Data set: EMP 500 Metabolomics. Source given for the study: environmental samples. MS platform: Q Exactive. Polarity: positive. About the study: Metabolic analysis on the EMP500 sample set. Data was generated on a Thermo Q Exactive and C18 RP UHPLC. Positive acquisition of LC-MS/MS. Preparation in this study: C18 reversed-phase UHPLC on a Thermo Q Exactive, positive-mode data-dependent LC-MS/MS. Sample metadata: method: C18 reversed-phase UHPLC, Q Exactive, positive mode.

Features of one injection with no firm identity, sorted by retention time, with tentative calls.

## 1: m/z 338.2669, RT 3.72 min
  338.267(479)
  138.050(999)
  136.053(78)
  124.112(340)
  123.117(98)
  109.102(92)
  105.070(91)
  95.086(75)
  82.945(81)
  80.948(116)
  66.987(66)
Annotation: Best ion formula, uncertain: C18H37NNaO3+. Another ion of the same compound would help confirm this. Some main peaks are unassigned, so the spectrum may be mixed.

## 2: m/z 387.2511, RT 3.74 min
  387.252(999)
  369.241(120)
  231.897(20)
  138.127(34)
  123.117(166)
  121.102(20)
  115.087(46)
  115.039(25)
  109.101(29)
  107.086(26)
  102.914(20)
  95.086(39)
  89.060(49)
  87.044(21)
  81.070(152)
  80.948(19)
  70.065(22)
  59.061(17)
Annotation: Candidate ion formulas, none certain: C20H31N6O2+ 0.10. Losses from the precursor: H2O to 369.241. By mass alone: 138.127 C9H16N+, 123.117 C9H15+, 121.102 C9H13+, 115.087 C5H11N2O+, 115.039 C5H7O3+, 109.101 C8H13+, 107.086 C8H11+, 95.086 C7H11+, 89.060 C4H9O2+, 87.044 C4H7O2+, 81.070 C6H9+, 70.065 C4H8N+, 59.061 C2H7N2+.

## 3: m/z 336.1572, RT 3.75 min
  336.157(178) precursor
  242.139(88) C12H20NO4+ loss of C3H7ClO
  194.116(22)
  162.069(33)
  137.057(34)
  136.053(999) C5H11ClNO+
  124.112(301) C8H14N+
  123.117(107) C9H15+
  80.948(30)
  56.050(30)
Annotation: Best ion formula, uncertain: C15H27ClNO5+. Estimated probability 0.50.
Chance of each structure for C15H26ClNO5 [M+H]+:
- CC1(C)CC(OC(=O)CCC(=O)O)CC(C)(C)N1OCCCl (in silico) (0.15)
- something else (0.85)

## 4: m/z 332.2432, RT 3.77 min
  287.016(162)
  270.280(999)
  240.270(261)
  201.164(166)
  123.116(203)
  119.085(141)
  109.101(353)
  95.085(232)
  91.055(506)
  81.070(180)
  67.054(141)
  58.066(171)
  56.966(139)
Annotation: By mass alone: 123.116 C9H15+, 109.101 C8H13+, 95.085 C7H11+, 91.055 C7H7+, 81.070 C6H9+, 67.054 C5H7+, 58.066 C3H8N+.

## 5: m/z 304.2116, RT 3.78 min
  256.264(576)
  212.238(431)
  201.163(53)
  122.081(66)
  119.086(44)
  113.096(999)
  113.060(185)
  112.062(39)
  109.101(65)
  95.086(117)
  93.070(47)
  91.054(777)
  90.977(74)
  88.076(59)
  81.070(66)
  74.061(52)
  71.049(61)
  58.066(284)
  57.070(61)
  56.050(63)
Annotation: By mass alone: 122.081 C4H12NO3+, 113.096 C7H13O+, 113.060 C6H9O2+, 109.101 C8H13+, 95.086 C7H11+, 91.054 C7H7+, 88.076 C4H10NO+, 81.070 C6H9+, 74.061 C3H8NO+, 71.049 C4H7O+, 58.066 C3H8N+, 57.070 C4H9+, 56.050 C3H6N+.

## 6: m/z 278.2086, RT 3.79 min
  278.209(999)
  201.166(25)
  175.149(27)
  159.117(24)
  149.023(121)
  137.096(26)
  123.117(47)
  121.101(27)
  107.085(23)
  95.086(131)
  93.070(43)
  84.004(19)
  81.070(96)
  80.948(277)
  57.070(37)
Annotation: The ion is C15H29NNaO2+. Another ion of the same compound would help confirm this.

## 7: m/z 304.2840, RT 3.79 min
  256.263(396) C16H34NO+ loss of CH4O2
  212.238(703) C14H30N+ loss of C3H8O3
  166.870(77)
  159.117(114)
  151.075(79)
  128.152(95)
  121.101(126) C9H13+
  113.096(362) C7H13O+
  113.072(73)
  113.060(114) C6H9O2+
  109.101(100) C8H13+
  107.086(107) C8H11+
  98.019(66)
  95.086(179) C7H11+
  93.070(87) C7H9+
  91.054(999) C7H7+
  90.977(155)
  81.070(257) C6H9+
  67.055(63) C5H7+
  58.066(458) C3H8N+
  57.070(79) C4H9+
Annotation: Best ion formula, uncertain: C17H38NO3+. A better scan would help confirm this. Estimated probability 0.86.
Chance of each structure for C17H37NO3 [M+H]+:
- N,N-bis(2-hydroxyethyl)tridecan-1-amine oxide, CCCCCCCCCCCCC[N+]([O-])(CCO)CCO (0.44)
- something else (0.56)

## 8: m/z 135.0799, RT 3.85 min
  135.081(120) precursor
  119.060(27)
  109.065(64) C7H9O+ loss of C2H2
  108.089(66)
  107.086(999) C8H11+ loss of CO
  105.070(104) C8H9+ loss of CH2O
  91.054(93) C7H7+ loss of C2H4O
  79.054(30)
Annotation: Likely formula C9H10O ([M+H]+, ion C9H11O+). Class: Benzene and substituted derivatives. Estimated probability 0.88.
Chance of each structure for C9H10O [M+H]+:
- 3,4-Dimethylbenzaldehyde, Cc1ccc(C=O)cc1C (0.15)
- 2,4-Dimethylbenzaldehyde, Cc1ccc(C=O)c(C)c1 (0.07)
- 3,5-Dimethylbenzaldehyde, Cc1cc(C)cc(C=O)c1 (0.04)
- something else (0.74)

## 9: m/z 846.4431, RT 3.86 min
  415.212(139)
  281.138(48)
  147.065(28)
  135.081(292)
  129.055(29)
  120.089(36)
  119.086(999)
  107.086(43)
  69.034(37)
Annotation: By mass alone: 135.081 C9H11O+, 119.086 C9H11+.

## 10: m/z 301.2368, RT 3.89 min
  187.169(182) C11H23O2+
  170.163(26)
  169.159(399) C11H21O+
  151.148(165) C11H19+
  123.117(118) C9H15+
  116.079(26)
  115.076(999) C6H11O2+
  111.117(66) C8H15+
  109.101(81) C8H13+
  99.081(29)
  97.065(148) C6H9O+
  95.086(173) C7H11+
  84.045(34)
  83.086(23)
  83.049(56) C5H7O+
  81.070(75) C6H9+
  73.065(89) C4H9O+
  71.050(411) C4H7O+
  69.070(627) C5H9+
  67.055(21)
  59.050(32)
  55.055(34)
Annotation: Likely formula C17H32O4 ([M+H]+, ion C17H33O4+). A better scan would help confirm this. Estimated probability 0.71.
Chance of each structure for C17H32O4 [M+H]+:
- methyl 16-hydroxy-9-oxohexadecanoate, COC(=O)CCCCCCCC(=O)CCCCCCCO (0.35)
- methyl 16-hydroxy-8-oxohexadecanoate, COC(=O)CCCCCCC(=O)CCCCCCCCO (0.03)
- something else (0.62)

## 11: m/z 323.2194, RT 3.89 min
  323.219(999) precursor
  279.121(14)
  277.141(131)
  155.032(231) C5H8NaO4+
  123.117(133) C9H15+
  115.039(28) C5H7O3+
  95.086(14) C7H11+
  81.070(61) C6H9+
  80.948(6)
  57.071(6)
Annotation: Likely formula C17H32O4 ([M+Na]+, ion C17H32NaO4+). Class: Fatty Acyls. Another ion of the same compound would help confirm this. Estimated probability 0.86.

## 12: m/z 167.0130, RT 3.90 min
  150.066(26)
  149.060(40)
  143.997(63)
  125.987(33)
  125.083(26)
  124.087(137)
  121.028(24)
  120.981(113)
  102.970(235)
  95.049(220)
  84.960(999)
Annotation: Likely inorganic or metal-containing ion. Estimated probability 0.80.

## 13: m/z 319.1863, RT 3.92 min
  319.191(34)
  170.118(270) C9H16NO2+
  140.120(127)
  139.112(56) C9H15O+
  125.096(589) C8H13O+
  124.076(72) C7H10NO+
  123.117(988) C9H15+
  122.109(357)
  119.086(30)
  115.039(110) C5H7O3+
  114.055(47) C5H8NO2+
  112.089(103)
  109.101(58) C8H13+
  107.086(270) C8H11+
  99.081(22)
  97.101(30)
  96.044(29)
  95.086(65) C7H11+
  93.070(27)
  86.060(352) C4H8NO+
  85.065(63) C5H9O+
  84.045(999) C4H6NO+
  83.086(138) C6H11+
  83.049(350) C5H7O+
  82.078(59)
  81.070(121) C6H9+
  80.948(26)
  72.081(29)
  70.066(29)
  69.070(52) C5H9+
  69.034(28)
  68.050(22)
  67.055(25)
  56.063(136)
  56.050(419) C3H6N+
  55.055(292) C4H7+
Annotation: Likely formula C14H23NO6 ([M+NH4]+, ion C14H27N2O6+). Class: Fatty Acyls. Another ion of the same compound would help confirm this. Estimated probability 0.90.

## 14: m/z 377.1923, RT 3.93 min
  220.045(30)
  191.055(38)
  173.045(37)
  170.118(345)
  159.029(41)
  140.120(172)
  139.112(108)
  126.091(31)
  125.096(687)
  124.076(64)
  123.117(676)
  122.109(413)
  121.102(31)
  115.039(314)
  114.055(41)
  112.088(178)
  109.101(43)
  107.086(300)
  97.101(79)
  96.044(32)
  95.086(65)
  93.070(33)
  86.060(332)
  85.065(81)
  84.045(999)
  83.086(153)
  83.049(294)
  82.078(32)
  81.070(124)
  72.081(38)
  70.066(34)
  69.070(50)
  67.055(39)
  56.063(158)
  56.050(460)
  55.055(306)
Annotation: Candidate ion formulas, none certain: C16H29N2O8+ 0.53. If right, neutral C16H28N2O8, [M+H]+. If C16H29N2O8+: fragments: 170.118 C9H16NO2+, 159.029 C6H7O5+, 139.112 C9H15O+, 125.096 C8H13O+, 124.076 C7H10NO+, 123.117 C9H15+, 115.039 C5H7O3+, 114.055 C5H8NO2+, 109.101 C8H13+, 107.086 C8H11+, 97.101 C7H13+, 95.086 C7H11+, 86.060 C4H8NO+, 85.065 C5H9O+, 84.045 C4H6NO+, 83.086 C6H11+, 83.049 C5H7O+, 81.070 C6H9+, 69.070 C5H9+, 56.050 C3H6N+, 55.055 C4H7+.

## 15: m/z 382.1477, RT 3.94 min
  382.148(206) precursor
  336.152(27)
  335.147(270)
  214.041(40)
  213.037(999) C7H10NaO6+
  123.118(56) C9H15+
  81.070(39)
  59.050(72) C3H7O+
Annotation: Best ion formula, uncertain: C16H25NNaO8+. Estimated probability 0.64.

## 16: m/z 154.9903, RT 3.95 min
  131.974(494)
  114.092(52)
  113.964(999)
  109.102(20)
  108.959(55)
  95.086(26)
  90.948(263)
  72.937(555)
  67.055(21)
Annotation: Likely inorganic or metal-containing ion. Estimated probability 0.80.
